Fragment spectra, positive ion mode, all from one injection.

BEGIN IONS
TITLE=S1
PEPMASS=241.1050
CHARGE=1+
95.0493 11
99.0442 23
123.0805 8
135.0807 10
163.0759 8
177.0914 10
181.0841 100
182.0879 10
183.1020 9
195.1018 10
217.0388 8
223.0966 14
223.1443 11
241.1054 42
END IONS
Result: Ion formula probably C10H18NaO5+. This ion alone may not settle the call. (p = 0.81). Eluted at 97 s.
Peak formulas, by exact mass: 95.0493 = C6H7O+ loss of C4H11NaO4 | 99.0442 = C5H7O2+ loss of C5H11NaO3 | 123.0805 = C8H11O+ loss of C2H7NaO4 | 135.0807 = C9H11O+ loss of CH7NaO4 | 163.0759 = C10H11O2+ loss of H7NaO3 | 181.0841 = C8H14NaO3+ loss of C2H4O2 | 183.1020 = C10H15O3+ loss of H3NaO2 | 241.1054 = C10H18NaO5+ (precursor)

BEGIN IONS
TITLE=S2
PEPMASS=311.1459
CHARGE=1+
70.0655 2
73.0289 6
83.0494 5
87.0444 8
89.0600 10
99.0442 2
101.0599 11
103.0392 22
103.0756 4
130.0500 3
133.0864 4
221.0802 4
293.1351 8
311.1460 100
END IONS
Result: Ion formula probably C14H24NaO6+. A better scan would help confirm this. (p = 0.66). Eluted at 97 s.
Peak formulas, by exact mass: 73.0289 = C3H5O2+ | 83.0494 = C5H7O+ | 87.0444 = C4H7O2+ | 89.0600 = C4H9O2+ | 99.0442 = C5H7O2+ | 101.0599 = C5H9O2+ | 103.0392 = C4H7O3+ | 103.0756 = C5H11O2+ | 133.0864 = C6H13O3+ loss of C8H11NaO3 | 293.1351 = C14H22NaO5+ loss of H2O | 311.1460 = C14H24NaO6+ (precursor)

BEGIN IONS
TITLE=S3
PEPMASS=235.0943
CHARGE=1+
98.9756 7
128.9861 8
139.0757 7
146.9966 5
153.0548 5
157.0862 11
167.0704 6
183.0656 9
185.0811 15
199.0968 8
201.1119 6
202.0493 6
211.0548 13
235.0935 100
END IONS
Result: Ion formula probably C11H16NaO4+. (p = 0.56). Eluted at 97 s.
Peak formulas, by exact mass: 139.0757 = C8H11O2+ loss of C3H5NaO2 | 153.0548 = C8H9O3+ loss of C3H7NaO | 157.0862 = C8H13O3+ loss of C3H3NaO | 167.0704 = C9H11O3+ loss of C2H5NaO | 183.0656 = C9H11O4+ loss of C2H5Na | 185.0811 = C9H13O4+ loss of C2H3Na | 199.0968 = C10H15O4+ loss of CHNa | 235.0935 = C11H16NaO4+ (precursor)

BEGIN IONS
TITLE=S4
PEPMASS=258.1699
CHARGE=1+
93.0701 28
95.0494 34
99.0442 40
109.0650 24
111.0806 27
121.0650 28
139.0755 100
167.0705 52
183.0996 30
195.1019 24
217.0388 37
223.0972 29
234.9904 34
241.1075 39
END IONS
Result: Likely formula C13H20O4 ([M+NH4]+, ion C13H24NO4+). (p = 0.86). Eluted at 98 s.
Peak formulas, by exact mass: 93.0701 = C7H9+ loss of C6H15NO4 | 95.0494 = C6H7O+ loss of C7H17NO3 | 99.0442 = C5H7O2+ loss of C8H17NO2 | 109.0650 = C7H9O+ loss of C6H15NO3 | 111.0806 = C7H11O+ loss of C6H13NO3 | 121.0650 = C8H9O+ loss of C5H15NO3 | 139.0755 = C8H11O2+ loss of C5H13NO2 | 195.1019 = C11H15O3+ loss of C2H9NO

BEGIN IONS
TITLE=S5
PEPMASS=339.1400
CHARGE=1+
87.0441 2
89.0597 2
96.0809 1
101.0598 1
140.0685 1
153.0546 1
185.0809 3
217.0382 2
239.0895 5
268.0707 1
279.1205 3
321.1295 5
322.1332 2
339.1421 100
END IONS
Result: Losses from the precursor: H2O to 321.1295. Low-mass fragments fit 96.0809 C6H10N+, 89.0597 C4H9O2+, 87.0441 C4H7O2+. Eluted at 99 s.

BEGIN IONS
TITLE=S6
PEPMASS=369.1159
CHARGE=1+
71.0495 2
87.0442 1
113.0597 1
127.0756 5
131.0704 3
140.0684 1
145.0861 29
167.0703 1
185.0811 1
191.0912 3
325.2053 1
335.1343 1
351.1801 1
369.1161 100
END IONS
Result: Likely formula C15H22O9 ([M+Na]+, ion C15H22NaO9+). A better scan would help confirm this. (p = 0.72). Eluted at 99 s.
Peak formulas, by exact mass: 71.0495 = C4H7O+ | 113.0597 = C6H9O2+ | 127.0756 = C7H11O2+ | 131.0704 = C6H11O3+ | 145.0861 = C7H13O3+ | 185.0811 = C9H13O4+ loss of C6H9NaO5 | 191.0912 = C8H15O5+ loss of C7H7NaO4 | 369.1161 = C15H22NaO9+ (precursor)

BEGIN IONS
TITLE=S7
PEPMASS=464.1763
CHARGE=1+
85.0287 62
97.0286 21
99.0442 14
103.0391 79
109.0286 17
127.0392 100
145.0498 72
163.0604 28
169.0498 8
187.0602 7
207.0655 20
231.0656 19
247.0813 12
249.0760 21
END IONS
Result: Tentatively COc1cc(OC2OC(COC(=O)CC(C)(O)CC(=O)O)C(O)C(O)C2O)ccc1O or a related isomer (C19H26O12, [M+NH4]+). (p = 0.51). Eluted at 100 s.
Peak formulas, by exact mass: 85.0287 = C4H5O2+ | 97.0286 = C5H5O2+ | 99.0442 = C5H7O2+ | 103.0391 = C4H7O3+ | 109.0286 = C6H5O2+ | 127.0392 = C6H7O3+ | 145.0498 = C6H9O4+ | 163.0604 = C6H11O5+ | 169.0498 = C8H9O4+ | 187.0602 = C8H11O5+ | 207.0655 = C11H11O4+ | 231.0656 = C13H11O4+ | 247.0813 = C10H15O7+ | 249.0760 = C13H13O5+
Possible structures for C19H26O12 [M+NH4]+ (probability): COc1cc(OC2OC(COC(=O)CC(C)(O)CC(=O)O)C(O)C(O)C2O)ccc1O 28% | none of these 72%

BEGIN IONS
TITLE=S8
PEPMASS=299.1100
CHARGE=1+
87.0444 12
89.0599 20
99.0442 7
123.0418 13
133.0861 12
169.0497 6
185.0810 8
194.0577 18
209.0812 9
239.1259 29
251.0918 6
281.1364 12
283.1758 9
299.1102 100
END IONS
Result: Low-mass fragments fit 89.0599 C4H9O2+, 87.0444 C4H7O2+. Eluted at 100 s.

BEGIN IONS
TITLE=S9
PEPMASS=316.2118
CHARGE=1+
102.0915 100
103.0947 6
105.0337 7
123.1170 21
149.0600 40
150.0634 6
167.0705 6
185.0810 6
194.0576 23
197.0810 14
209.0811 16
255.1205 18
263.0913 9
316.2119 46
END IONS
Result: Likely formula C16H29NO5 ([M+H]+, ion C16H30NO5+). A better scan would help confirm this. (p = 0.91). Eluted at 100 s.
Peak formulas, by exact mass: 102.0915 = C5H12NO+ | 105.0337 = C7H5O+ | 123.1170 = C9H15+ loss of C7H15NO5 | 149.0600 = C9H9O2+ loss of C7H21NO3 | 167.0705 = C9H11O3+ loss of C7H19NO2 | 185.0810 = C9H13O4+ loss of C7H17NO | 316.2119 = C16H30NO5+ (precursor)
Possible structures for C16H29NO5 [M+H]+ (probability): COC(=O)CCC(=O)OCCN1C(C)(C)CC(O)CC1(C)C 40% | C=C(CC(=O)OC)OOCCN1C(C)(C)CC(O)CC1(C)C 4% | none of these 56%

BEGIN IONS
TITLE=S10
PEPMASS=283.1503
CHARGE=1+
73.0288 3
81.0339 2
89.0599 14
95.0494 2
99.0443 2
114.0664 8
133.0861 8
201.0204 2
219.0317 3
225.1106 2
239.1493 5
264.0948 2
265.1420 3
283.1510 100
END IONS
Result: Ion formula probably C13H24NaO5+. A better scan would help confirm this. (p = 0.77). Eluted at 101 s.
Peak formulas, by exact mass: 73.0288 = C3H5O2+ | 81.0339 = C5H5O+ | 89.0599 = C4H9O2+ loss of C9H15NaO3 | 95.0494 = C6H7O+ loss of C7H17NaO4 | 99.0443 = C5H7O2+ loss of C8H17NaO3 | 133.0861 = C6H13O3+ loss of C7H11NaO2 | 225.1106 = C10H18NaO4+ loss of C3H6O | 265.1420 = C13H22NaO4+ loss of H2O | 283.1510 = C13H24NaO5+ (precursor)

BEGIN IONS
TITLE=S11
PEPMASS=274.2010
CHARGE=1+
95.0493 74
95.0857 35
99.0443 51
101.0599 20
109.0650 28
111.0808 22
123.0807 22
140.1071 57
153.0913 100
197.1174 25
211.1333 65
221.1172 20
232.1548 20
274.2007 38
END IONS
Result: Ion formula C14H28NO4+; adduct and structure open. A better scan would help confirm this. (p = 0.90). Eluted at 101 s.
Peak formulas, by exact mass: 95.0493 = C6H7O+ loss of C8H21NO3 | 95.0857 = C7H11+ loss of C7H17NO4 | 99.0443 = C5H7O2+ loss of C9H21NO2 | 101.0599 = C5H9O2+ loss of C9H19NO2 | 109.0650 = C7H9O+ loss of C7H19NO3 | 111.0808 = C7H11O+ loss of C7H17NO3 | 123.0807 = C8H11O+ loss of C6H17NO3 | 197.1174 = C11H17O3+ loss of C3H11NO | 211.1333 = C12H19O3+ loss of C2H9NO | 232.1548 = C11H22NO4+ loss of C3H6 | 274.2007 = C14H28NO4+ (precursor)

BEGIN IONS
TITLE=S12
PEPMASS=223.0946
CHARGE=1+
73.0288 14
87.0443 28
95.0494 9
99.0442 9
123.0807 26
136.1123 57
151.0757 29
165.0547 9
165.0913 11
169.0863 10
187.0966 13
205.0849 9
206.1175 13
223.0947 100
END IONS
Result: Likely formula C10H16O4 ([M+Na]+, ion C10H16NaO4+). A better scan would help confirm this. (p = 0.88). Eluted at 103 s.
Peak formulas, by exact mass: 73.0288 = C3H5O2+ loss of C7H11NaO2 | 87.0443 = C4H7O2+ loss of C6H9NaO2 | 95.0494 = C6H7O+ loss of C4H9NaO3 | 99.0442 = C5H7O2+ loss of C5H9NaO2 | 123.0807 = C8H11O+ loss of C2H5NaO3 | 151.0757 = C9H11O2+ loss of CH5NaO2 | 165.0913 = C10H13O2+ loss of H3NaO2 | 169.0863 = C9H13O3+ loss of CH3NaO | 187.0966 = C9H15O4+ loss of CHNa | 205.0849 = C10H14NaO3+ loss of H2O | 223.0947 = C10H16NaO4+ (precursor)

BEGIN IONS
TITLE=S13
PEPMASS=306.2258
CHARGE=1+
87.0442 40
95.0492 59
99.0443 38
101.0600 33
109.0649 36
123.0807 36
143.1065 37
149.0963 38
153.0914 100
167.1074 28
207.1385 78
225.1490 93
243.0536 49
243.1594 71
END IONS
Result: Ion formula probably C15H32NO5+. A better scan would help confirm this. (p = 0.57). Eluted at 104 s.
Peak formulas, by exact mass: 87.0442 = C4H7O2+ | 95.0492 = C6H7O+ | 99.0443 = C5H7O2+ | 101.0600 = C5H9O2+ | 109.0649 = C7H9O+ loss of C8H23NO4 | 123.0807 = C8H11O+ loss of C7H21NO4 | 143.1065 = C8H15O2+ loss of C7H17NO3 | 149.0963 = C10H13O+ loss of C5H19NO4 | 153.0914 = C9H13O2+ loss of C6H19NO3 | 167.1074 = C10H15O2+ loss of C5H17NO3 | 207.1385 = C13H19O2+ loss of C2H13NO3 | 225.1490 = C13H21O3+ loss of C2H11NO2 | 243.1594 = C13H23O4+ loss of C2H9NO

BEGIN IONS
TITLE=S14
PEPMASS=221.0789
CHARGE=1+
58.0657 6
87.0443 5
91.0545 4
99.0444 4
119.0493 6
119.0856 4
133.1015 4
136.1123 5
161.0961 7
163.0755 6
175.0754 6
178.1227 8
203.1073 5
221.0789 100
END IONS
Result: Ion formula probably C10H14NaO4+. (p = 0.56). Eluted at 107 s.
Peak formulas, by exact mass: 87.0443 = C4H7O2+ loss of C6H7NaO2 | 91.0545 = C7H7+ loss of C3H7NaO4 | 99.0444 = C5H7O2+ loss of C5H7NaO2 | 119.0493 = C8H7O+ loss of C2H7NaO3 | 119.0856 = C9H11+ loss of CH3NaO4 | 163.0755 = C10H11O2+ loss of H3NaO2 | 221.0789 = C10H14NaO4+ (precursor)

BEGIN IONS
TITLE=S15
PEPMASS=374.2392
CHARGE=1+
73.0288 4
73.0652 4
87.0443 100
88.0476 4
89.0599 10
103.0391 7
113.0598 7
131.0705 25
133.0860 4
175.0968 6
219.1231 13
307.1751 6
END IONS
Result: Ion formula probably C15H36NO9+. (p = 0.66). Eluted at 107 s.
Peak formulas, by exact mass: 87.0443 = C4H7O2+ | 89.0599 = C4H9O2+ | 103.0391 = C4H7O3+ | 113.0598 = C6H9O2+ | 131.0705 = C6H11O3+ | 175.0968 = C8H15O4+ loss of C7H21NO5 | 307.1751 = C14H27O7+ loss of CH9NO2
Possible structures for C15H32O9 [M+NH4]+ (probability): COC(O)COCCOCCOCCOCCOCCOCCO 41% | none of these 59%

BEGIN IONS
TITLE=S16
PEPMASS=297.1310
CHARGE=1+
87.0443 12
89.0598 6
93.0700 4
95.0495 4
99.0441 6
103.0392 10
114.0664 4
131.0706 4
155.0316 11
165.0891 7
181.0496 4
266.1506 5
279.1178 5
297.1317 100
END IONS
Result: Losses from the precursor: C5H8O4 to 165.0891. Low-mass fragments fit 131.0706 C6H11O3+, 103.0392 C4H7O3+, 95.0495 C6H7O+, 93.0700 C7H9+, 89.0598 C4H9O2+, 87.0443 C4H7O2+. Eluted at 108 s.

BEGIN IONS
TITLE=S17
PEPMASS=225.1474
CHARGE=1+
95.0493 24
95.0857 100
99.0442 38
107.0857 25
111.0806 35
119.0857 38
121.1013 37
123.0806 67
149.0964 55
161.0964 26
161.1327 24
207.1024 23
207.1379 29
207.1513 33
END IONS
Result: Likely formula C13H20O3 ([M+H]+, ion C13H21O3+). (p = 0.88). Eluted at 108 s.
Peak formulas, by exact mass: 95.0493 = C6H7O+ loss of C7H14O2 | 95.0857 = C7H11+ loss of C6H10O3 | 99.0442 = C5H7O2+ loss of C8H14O | 107.0857 = C8H11+ loss of C5H10O3 | 111.0806 = C7H11O+ loss of C6H10O2 | 119.0857 = C9H11+ loss of C4H10O3 | 121.1013 = C9H13+ loss of C4H8O3 | 123.0806 = C8H11O+ loss of C5H10O2 | 149.0964 = C10H13O+ loss of C3H8O2 | 161.0964 = C11H13O+ loss of C2H8O2 | 161.1327 = C12H17+ loss of CH2O2 + H2O | 207.1379 = C13H19O2+ loss of H2O

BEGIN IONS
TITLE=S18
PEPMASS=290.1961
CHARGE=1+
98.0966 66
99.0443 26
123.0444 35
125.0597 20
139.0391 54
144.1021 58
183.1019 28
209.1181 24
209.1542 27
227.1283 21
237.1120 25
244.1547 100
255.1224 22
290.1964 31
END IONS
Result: Ion formula probably C14H28NO5+. A better scan would help confirm this. (p = 0.74). Eluted at 108 s.
Peak formulas, by exact mass: 98.0966 = C6H12N+ loss of C8H16O5 | 99.0443 = C5H7O2+ loss of C9H21NO3 | 123.0444 = C7H7O2+ loss of C7H21NO3 | 125.0597 = C7H9O2+ loss of C7H19NO3 | 139.0391 = C7H7O3+ loss of C7H21NO2 | 144.1021 = C7H14NO2+ loss of C7H14O3 | 209.1181 = C12H17O3+ loss of C2H11NO2 | 209.1542 = C13H21O2+ loss of CH7NO3 | 227.1283 = C12H19O4+ loss of C2H9NO | 244.1547 = C12H22NO4+ loss of C2H6O | 290.1964 = C14H28NO5+ (precursor)

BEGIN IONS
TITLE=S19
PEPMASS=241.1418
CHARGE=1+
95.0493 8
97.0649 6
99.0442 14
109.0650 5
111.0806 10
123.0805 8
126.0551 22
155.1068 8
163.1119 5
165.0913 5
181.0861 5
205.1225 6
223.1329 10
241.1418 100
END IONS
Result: Ion formula probably C11H22NaO4+. This ion alone may not settle the call. (p = 0.72). Eluted at 109 s.
Peak formulas, by exact mass: 95.0493 = C6H7O+ loss of C5H15NaO3 | 97.0649 = C6H9O+ loss of C5H13NaO3 | 99.0442 = C5H7O2+ loss of C6H15NaO2 | 109.0650 = C7H9O+ loss of C4H13NaO3 | 111.0806 = C7H11O+ loss of C4H11NaO3 | 123.0805 = C8H11O+ loss of C3H11NaO3 | 155.1068 = C9H15O2+ loss of C2H7NaO2 | 163.1119 = C11H15O+ loss of H7NaO3 | 241.1418 = C11H22NaO4+ (precursor)

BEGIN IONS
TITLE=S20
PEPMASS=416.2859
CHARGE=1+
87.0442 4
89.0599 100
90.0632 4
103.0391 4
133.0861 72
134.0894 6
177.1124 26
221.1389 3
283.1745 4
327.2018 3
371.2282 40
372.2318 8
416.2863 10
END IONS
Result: Likely formula C18H38O9 ([M+NH4]+, ion C18H42NO9+). Likely class: Organooxygen compounds. (p = 0.84). Eluted at 109 s.
Peak formulas, by exact mass: 87.0442 = C4H7O2+ | 89.0599 = C4H9O2+ | 103.0391 = C4H7O3+ | 133.0861 = C6H13O3+ | 177.1124 = C8H17O4+ | 283.1745 = C12H27O7+ loss of C6H15NO2 | 371.2282 = C16H35O9+ loss of C2H7N | 416.2863 = C18H42NO9+ (precursor)
Possible structures for C18H38O9 [M+NH4]+ (probability): 3,6,9,12,15,18,21,24-octaoxahexacosan-1-ol, CCOCCOCCOCCOCCOCCOCCOCCOCCO 41% | none of these 59%

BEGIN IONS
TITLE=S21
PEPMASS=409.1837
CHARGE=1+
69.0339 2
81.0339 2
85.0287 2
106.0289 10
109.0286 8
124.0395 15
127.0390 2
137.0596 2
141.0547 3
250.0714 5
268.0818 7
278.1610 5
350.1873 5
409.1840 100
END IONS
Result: Ion formula C16H34KO9+; adduct and structure open. This ion alone may not settle the call. Eluted at 110 s.

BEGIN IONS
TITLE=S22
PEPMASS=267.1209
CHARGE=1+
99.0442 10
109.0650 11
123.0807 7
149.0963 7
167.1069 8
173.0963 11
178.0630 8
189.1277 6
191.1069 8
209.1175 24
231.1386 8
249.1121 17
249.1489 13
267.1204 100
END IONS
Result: Likely formula C12H20O5 ([M+Na]+, ion C12H20NaO5+). (p = 0.85). Eluted at 110 s.
Peak formulas, by exact mass: 99.0442 = C5H7O2+ loss of C7H13NaO3 | 109.0650 = C7H9O+ loss of C5H11NaO4 | 123.0807 = C8H11O+ loss of C4H9NaO4 | 149.0963 = C10H13O+ loss of C2H7NaO4 | 167.1069 = C10H15O2+ loss of C2H5NaO3 | 173.0963 = C12H13O+ loss of H7NaO4 | 191.1069 = C12H15O2+ loss of H5NaO3 | 209.1175 = C12H17O3+ loss of H3NaO2 | 267.1204 = C12H20NaO5+ (precursor)

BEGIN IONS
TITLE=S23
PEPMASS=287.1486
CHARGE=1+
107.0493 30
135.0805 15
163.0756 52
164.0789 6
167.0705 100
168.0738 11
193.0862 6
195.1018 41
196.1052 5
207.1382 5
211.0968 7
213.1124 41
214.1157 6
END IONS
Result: Likely formula C14H22O6 ([M+H]+, ion C14H23O6+). (p = 0.87). Eluted at 110 s.
Peak formulas, by exact mass: 107.0493 = C7H7O+ loss of C7H16O5 | 135.0805 = C9H11O+ loss of C5H12O5 | 167.0705 = C9H11O3+ loss of C5H12O3 | 193.0862 = C11H13O3+ loss of C3H10O3 | 195.1018 = C11H15O3+ loss of C3H8O3 | 207.1382 = C13H19O2+ loss of CH4O4 | 211.0968 = C11H15O4+ loss of C3H8O2 | 213.1124 = C11H17O4+ loss of C3H6O2
Possible structures for C14H22O6 [M+H]+ (probability): COc1cc(CCCO)cc(OC)c1OC(CO)CO 14% | none of these 86%

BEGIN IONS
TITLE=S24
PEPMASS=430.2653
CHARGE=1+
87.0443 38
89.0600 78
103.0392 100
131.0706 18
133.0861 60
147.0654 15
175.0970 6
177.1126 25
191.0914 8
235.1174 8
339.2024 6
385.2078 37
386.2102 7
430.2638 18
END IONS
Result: [M+NH4]+ of C18H36O10; best candidate, uncertain: CCOC(=O)COCCOCCOCCOCCOCCOCCOCCO. (p = 0.67). Eluted at 111 s.
Peak formulas, by exact mass: 87.0443 = C4H7O2+ | 89.0600 = C4H9O2+ | 103.0392 = C4H7O3+ | 131.0706 = C6H11O3+ | 133.0861 = C6H13O3+ | 147.0654 = C6H11O4+ | 175.0970 = C8H15O4+ | 177.1126 = C8H17O4+ | 191.0914 = C8H15O5+ | 235.1174 = C10H19O6+ loss of C8H21NO4 | 339.2024 = C15H31O8+ loss of C3H9NO2 | 385.2078 = C16H33O10+ loss of C2H7N | 430.2638 = C18H40NO10+ (precursor)
Possible structures for C18H36O10 [M+NH4]+ (probability): CCOC(=O)COCCOCCOCCOCCOCCOCCOCCO 67% | COC(=O)CCOCCOCCOCCOCCOCCOCCOCCO 5% | none of these 28%

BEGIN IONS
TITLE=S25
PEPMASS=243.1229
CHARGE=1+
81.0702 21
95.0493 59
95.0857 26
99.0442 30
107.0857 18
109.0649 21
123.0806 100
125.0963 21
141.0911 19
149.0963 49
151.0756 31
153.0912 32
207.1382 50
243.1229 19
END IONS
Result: Likely formula C12H18O5 ([M+H]+, ion C12H19O5+). (p = 0.87). Eluted at 111 s.
Peak formulas, by exact mass: 81.0702 = C6H9+ loss of C6H10O5 | 95.0493 = C6H7O+ loss of C6H12O4 | 95.0857 = C7H11+ loss of C5H8O5 | 99.0442 = C5H7O2+ loss of C7H12O3 | 107.0857 = C8H11+ loss of C4H8O5 | 109.0649 = C7H9O+ loss of C5H10O4 | 123.0806 = C8H11O+ loss of C4H8O4 | 125.0963 = C8H13O+ loss of C4H6O4 | 141.0911 = C8H13O2+ loss of C4H6O3 | 149.0963 = C10H13O+ loss of C2H6O4 | 151.0756 = C9H11O2+ loss of C3H8O3 | 153.0912 = C9H13O2+ loss of C3H6O3 | 243.1229 = C12H19O5+ (precursor)

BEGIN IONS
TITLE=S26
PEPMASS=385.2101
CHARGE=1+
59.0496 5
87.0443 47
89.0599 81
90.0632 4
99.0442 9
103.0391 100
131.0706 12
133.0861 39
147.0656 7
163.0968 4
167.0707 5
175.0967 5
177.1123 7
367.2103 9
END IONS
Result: Low-mass fragments fit 131.0706 C6H11O3+, 103.0391 C4H7O3+, 89.0599 C4H9O2+, 87.0443 C4H7O2+. Eluted at 111 s.

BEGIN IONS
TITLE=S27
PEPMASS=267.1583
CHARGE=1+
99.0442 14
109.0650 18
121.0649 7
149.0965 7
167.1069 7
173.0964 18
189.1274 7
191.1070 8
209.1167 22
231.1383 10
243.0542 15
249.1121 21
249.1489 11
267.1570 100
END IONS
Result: Losses from the precursor: H2O to 249.1489, 2 H2O to 231.1383. Low-mass fragments fit 149.0965 C10H13O+, 109.0650 C7H9O+. Eluted at 111 s.

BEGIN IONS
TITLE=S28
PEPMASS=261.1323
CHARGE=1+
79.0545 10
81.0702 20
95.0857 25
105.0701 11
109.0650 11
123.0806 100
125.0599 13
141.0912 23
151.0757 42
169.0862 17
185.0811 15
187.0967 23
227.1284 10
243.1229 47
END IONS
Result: Likely formula C12H20O6 ([M+H]+, ion C12H21O6+). (p = 0.81). Eluted at 112 s.
Peak formulas, by exact mass: 79.0545 = C6H7+ loss of C6H14O6 | 81.0702 = C6H9+ loss of C6H12O6 | 95.0857 = C7H11+ loss of C5H10O6 | 105.0701 = C8H9+ loss of C4H12O6 | 109.0650 = C7H9O+ loss of C5H12O5 | 123.0806 = C8H11O+ loss of C4H10O5 | 125.0599 = C7H9O2+ loss of C5H12O4 | 141.0912 = C8H13O2+ loss of C4H8O4 | 151.0757 = C9H11O2+ loss of C3H10O4 | 169.0862 = C9H13O3+ loss of C3H8O3 | 185.0811 = C9H13O4+ loss of C3H8O2 | 187.0967 = C9H15O4+ loss of C3H6O2 | 243.1229 = C12H19O5+ loss of H2O

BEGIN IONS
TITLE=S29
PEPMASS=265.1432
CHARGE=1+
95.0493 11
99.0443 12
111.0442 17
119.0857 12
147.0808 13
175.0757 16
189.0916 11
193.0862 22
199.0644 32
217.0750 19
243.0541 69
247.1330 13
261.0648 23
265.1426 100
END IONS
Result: Ion formula C15H21O4+; adduct and structure open. A better scan would help confirm this. (p = 0.96). Eluted at 112 s.
Peak formulas, by exact mass: 95.0493 = C6H7O+ loss of C9H14O3 | 99.0443 = C5H7O2+ loss of C10H14O2 | 111.0442 = C6H7O2+ loss of C9H14O2 | 119.0857 = C9H11+ loss of C6H10O4 | 147.0808 = C10H11O+ loss of C5H10O3 | 175.0757 = C11H11O2+ loss of C4H10O2 | 189.0916 = C12H13O2+ loss of C3H8O2 | 193.0862 = C11H13O3+ loss of C4H8O | 247.1330 = C15H19O3+ loss of H2O | 265.1426 = C15H21O4+ (precursor)

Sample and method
Organism: Homo sapiens
Instrument: Q Exactive
Study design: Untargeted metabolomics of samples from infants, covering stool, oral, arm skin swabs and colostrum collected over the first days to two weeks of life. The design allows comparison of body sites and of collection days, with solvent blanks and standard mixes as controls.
Sample metadata: material: feces; method: C18 reverse phase, positive ESI, Q Exactive; extract: ethanol-water (9:1); time: day 1
